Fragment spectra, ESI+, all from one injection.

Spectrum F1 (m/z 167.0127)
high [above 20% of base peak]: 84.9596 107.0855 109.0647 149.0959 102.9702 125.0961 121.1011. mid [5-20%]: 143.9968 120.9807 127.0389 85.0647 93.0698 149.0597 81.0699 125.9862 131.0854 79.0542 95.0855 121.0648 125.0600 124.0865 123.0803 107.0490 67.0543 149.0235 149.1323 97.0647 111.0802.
Likely inorganic or metal-containing ion. This scan alone may not settle the call. Confidence 0.78. Observed at 5.0 min.

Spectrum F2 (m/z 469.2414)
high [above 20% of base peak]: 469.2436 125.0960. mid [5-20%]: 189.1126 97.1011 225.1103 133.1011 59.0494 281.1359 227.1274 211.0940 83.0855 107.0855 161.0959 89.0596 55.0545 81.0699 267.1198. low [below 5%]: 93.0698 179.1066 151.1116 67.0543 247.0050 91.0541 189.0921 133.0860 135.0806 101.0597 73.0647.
Fragments with one fitting formula: 133.1011 C10H13+, 125.0960 C8H13O+, 97.1011 C7H13+, 83.0855 C6H11+, 59.0494 C3H7O+. Observed at 5.0 min.

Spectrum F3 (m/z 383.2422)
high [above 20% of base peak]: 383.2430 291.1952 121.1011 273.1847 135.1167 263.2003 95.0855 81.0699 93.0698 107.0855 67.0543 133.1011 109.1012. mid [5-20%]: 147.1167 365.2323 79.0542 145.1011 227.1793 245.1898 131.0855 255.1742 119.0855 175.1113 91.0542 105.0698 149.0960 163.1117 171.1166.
Losses from the precursor: H2O to 365.2323. Fragments: 291.1952 C18H27O3+, 273.1847 C18H25O2+, 121.1011 C9H13+. Ion formula probably C21H35O6+. Confidence 0.74. Observed at 5.0 min.

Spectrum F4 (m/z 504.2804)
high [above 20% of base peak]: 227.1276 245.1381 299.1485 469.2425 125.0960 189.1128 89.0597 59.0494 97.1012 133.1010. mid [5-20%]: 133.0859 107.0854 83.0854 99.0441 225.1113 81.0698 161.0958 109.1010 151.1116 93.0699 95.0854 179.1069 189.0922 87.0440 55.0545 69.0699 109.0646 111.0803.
Losses from the precursor: H2O + NH3 to 469.2425. Ion formula probably C24H42NO10+. Observed at 5.0 min.

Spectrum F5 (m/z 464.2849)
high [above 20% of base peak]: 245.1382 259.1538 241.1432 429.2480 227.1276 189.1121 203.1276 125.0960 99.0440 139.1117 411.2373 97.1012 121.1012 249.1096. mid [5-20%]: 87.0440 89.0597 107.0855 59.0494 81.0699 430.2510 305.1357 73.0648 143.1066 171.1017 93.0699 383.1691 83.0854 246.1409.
Losses from the precursor: H2O + NH3 to 429.2480. Ion formula probably C22H42NO9+. Observed at 5.0 min.

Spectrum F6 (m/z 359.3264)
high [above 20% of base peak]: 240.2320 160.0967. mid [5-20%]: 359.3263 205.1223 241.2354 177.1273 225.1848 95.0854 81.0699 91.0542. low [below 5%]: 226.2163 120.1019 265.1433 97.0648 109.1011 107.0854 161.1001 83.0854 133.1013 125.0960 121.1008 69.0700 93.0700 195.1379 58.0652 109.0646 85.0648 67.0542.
Main product ions: 240.2320 C15H30NO+, 177.1273 C12H17O+, 160.0967 C7H14NO3+. [M]+ of C20H43N2O3; a weak lead is CCCCCCCCCCCC(=O)NCCC[N+](C)(C)CC(O)CO or something close to it. Class: Fatty Acyls. Confidence 0.70. Observed at 5.0 min.
Ranked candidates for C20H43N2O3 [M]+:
CCCCCCCCCCCC(=O)NCCC[N+](C)(C)CC(O)CO 0.70
not listed 0.30

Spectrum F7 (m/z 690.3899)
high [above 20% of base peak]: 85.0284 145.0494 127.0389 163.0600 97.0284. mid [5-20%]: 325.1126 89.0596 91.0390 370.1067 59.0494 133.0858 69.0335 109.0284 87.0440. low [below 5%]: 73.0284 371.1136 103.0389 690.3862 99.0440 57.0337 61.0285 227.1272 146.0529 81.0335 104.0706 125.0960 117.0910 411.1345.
Assigned ions: 145.0494 C6H9O4+, 85.0284 C4H5O2+. [M+NH4]+ of C30H56O16; a weak lead is CCCCCCCCCCCCOC1OC(CO)C(OC2OC(CO)C(OC3OC(CO)C(O)C(O)C3O)C(O)C2O)C(O)C1O or something close to it. Confidence 0.52. Observed at 5.1 min.
Ranked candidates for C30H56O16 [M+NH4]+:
CCCCCCCCCCCCOC1OC(CO)C(OC2OC(CO)C(OC3OC(CO)C(O)C(O)C3O)C(O)C2O)C(O)C1O 0.19
CCCCCCCCCCCCOC1OC(CO)C(O)C(OC2OC(CO)C(O)C(OC3OC(CO)C(O)C(O)C3O)C2O)C1O 0.06
not listed 0.75

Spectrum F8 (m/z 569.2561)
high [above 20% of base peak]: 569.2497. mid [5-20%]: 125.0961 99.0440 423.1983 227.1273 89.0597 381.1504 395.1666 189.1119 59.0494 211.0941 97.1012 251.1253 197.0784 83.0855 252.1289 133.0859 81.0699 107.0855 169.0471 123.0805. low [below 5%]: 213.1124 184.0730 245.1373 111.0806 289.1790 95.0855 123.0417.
Losses from the precursor: C6H10O4 to 423.1983. Fragments with one fitting formula: 125.0961 C8H13O+, 99.0440 C5H7O2+, 97.1012 C7H13+, 89.0597 C4H9O2+, 59.0494 C3H7O+. Observed at 5.1 min.

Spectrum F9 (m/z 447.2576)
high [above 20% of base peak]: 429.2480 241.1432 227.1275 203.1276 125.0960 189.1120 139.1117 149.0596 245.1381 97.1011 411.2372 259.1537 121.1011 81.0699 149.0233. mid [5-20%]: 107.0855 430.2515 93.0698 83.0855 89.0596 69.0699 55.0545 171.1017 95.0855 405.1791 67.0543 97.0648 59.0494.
Losses from the precursor: H2O to 429.2480, 2 H2O to 411.2372. Fragments: 429.2480 C22H37O8+, 241.1432 C13H21O4+. Ion formula probably C22H39O9+. Observed at 5.1 min.

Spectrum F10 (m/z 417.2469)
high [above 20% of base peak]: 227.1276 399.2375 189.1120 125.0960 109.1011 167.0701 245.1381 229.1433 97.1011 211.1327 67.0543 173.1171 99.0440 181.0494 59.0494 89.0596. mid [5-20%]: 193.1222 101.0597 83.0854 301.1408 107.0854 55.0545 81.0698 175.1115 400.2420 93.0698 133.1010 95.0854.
Losses from the precursor: H2O to 399.2375. Ion formula probably C21H37O8+. Another ion of the same compound would help confirm this. Confidence 0.57. Observed at 5.1 min.

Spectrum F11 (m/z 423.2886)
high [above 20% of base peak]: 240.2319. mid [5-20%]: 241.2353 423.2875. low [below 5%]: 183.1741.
Likely CCCCCCCCCCCC(=O)NCCC[N+](C)(C)CC(O)CS(=O)(=O)[O-] or a close isomer (C20H42N2O5S, [M+H]+). Class: Fatty Acyls. Confidence 0.77. Observed at 5.1 min.
Ranked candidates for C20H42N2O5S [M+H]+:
CCCCCCCCCCCC(=O)NCCC[N+](C)(C)CC(O)CS(=O)(=O)[O-] 0.77
not listed 0.23

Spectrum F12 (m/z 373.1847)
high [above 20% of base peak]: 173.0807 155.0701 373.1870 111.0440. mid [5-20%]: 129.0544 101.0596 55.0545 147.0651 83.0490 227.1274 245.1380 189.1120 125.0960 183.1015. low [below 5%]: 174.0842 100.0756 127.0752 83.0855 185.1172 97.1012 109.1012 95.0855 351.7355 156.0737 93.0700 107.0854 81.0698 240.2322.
Fragment formulas: 173.0807 C8H13O4+, 155.0701 C8H11O3+. Likely formula C18H28O8 ([M+H]+, ion C18H29O8+). Confidence 0.84. Observed at 5.1 min.
Ranked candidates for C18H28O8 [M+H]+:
O=C1CCCCC(=O)OCCOC(=O)CCCCC(=O)OCCCCO1 (in silico) 0.12
O=C1CCCCC(=O)OCCCCOC(=O)CCC(=O)OCCCCO1 (in silico) 0.03
not listed 0.85

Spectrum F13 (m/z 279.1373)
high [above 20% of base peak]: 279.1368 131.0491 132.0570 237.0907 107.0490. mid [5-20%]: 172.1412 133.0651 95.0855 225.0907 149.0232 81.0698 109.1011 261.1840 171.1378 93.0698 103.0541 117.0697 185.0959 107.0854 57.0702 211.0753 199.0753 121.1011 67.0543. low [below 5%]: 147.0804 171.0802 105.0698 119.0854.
Losses from the precursor: C3H6 to 237.0907. Peaks explained: 237.0907 C16H13O2+, 131.0491 C9H7O+. Ion formula probably C19H19O2+. Confidence 0.68. Observed at 5.1 min.

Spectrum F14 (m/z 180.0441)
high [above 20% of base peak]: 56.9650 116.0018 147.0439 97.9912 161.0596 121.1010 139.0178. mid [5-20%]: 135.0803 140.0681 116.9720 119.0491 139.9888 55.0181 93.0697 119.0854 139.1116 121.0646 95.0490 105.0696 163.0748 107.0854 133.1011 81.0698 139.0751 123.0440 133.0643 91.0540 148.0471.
Fragments with one fitting formula: 105.0696 C8H9+, 55.0181 C3H3O+. Observed at 5.2 min.

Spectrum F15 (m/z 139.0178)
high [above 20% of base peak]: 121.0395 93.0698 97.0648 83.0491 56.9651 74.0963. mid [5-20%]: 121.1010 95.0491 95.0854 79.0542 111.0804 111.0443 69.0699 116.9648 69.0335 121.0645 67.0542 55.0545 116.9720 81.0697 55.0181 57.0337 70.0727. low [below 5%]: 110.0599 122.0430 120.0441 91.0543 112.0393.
Fragments with one fitting formula: 57.0337 C3H5O+, 55.0545 C4H7+. Observed at 5.2 min.

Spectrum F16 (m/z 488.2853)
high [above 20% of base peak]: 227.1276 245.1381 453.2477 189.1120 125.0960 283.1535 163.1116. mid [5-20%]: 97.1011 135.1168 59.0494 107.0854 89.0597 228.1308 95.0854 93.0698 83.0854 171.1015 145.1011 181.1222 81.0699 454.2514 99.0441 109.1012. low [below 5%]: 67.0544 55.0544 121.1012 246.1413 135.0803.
Losses from the precursor: H2O + NH3 to 453.2477. Ranked ion formulas (unconfirmed): C24H42NO9+ 0.87. The first would be C24H38O9 as [M+NH4]+. Under C24H42NO9+: assigned ions: 453.2477 C24H37O8+, 245.1381 C12H21O5+, 227.1276 C12H19O4+. Observed at 5.2 min.

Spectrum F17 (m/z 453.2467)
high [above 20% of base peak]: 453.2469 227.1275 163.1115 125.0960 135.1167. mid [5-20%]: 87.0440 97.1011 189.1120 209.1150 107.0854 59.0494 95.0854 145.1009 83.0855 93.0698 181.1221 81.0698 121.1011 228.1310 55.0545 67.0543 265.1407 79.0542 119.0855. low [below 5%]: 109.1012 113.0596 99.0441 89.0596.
The ion at 227.1275 would be the monomer if this is a proton-bound dimer. Fragments with one fitting formula: 163.1115 C11H15O+, 135.1167 C10H15+, 125.0960 C8H13O+, 97.1011 C7H13+, 87.0440 C4H7O2+. Ranked ion formulas (unconfirmed): C24H37O8+ 0.17. Observed at 5.2 min.

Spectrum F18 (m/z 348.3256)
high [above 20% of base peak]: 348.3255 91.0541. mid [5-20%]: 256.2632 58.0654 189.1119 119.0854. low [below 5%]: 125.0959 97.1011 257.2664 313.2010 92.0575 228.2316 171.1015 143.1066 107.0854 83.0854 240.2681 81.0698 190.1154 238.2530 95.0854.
Fragment formulas: 256.2632 C16H34NO+, 125.0959 C8H13O+, 119.0854 C9H11+, 97.1011 C7H13+, 91.0541 C7H7+, 58.0654 C3H8N+. Likely formula C23H42NO ([M]+, ion C23H42NO+). Class: Benzene and substituted derivatives. Confidence 0.83. Observed at 5.2 min.
Ranked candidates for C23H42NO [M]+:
C[N+](C)(CCCCCCCCCCCCCCO)Cc1ccccc1 (in silico) 0.18
not listed 0.82

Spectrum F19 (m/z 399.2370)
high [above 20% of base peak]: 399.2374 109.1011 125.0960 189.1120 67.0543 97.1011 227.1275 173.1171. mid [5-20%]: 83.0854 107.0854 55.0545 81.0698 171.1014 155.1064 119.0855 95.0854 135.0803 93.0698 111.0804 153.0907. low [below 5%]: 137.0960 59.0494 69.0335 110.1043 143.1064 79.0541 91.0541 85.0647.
Main product ions: 125.0960 C8H13O+, 109.1011 C8H13+. Likely formula C21H34O7 ([M+H]+, ion C21H35O7+). Confidence 0.72. Observed at 5.2 min.

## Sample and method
Source given for the study: built environment
Instrument: Q Exactive
Study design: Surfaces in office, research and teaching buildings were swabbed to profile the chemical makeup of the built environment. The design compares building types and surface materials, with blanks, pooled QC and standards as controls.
Surface location: microwave handle
Setting: office building
Method: C18 positive ESI Q Exactive Plus
Extract: 50% ethanol
Material: metal surface swab
Dataset: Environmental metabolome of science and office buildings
Tags: built environment
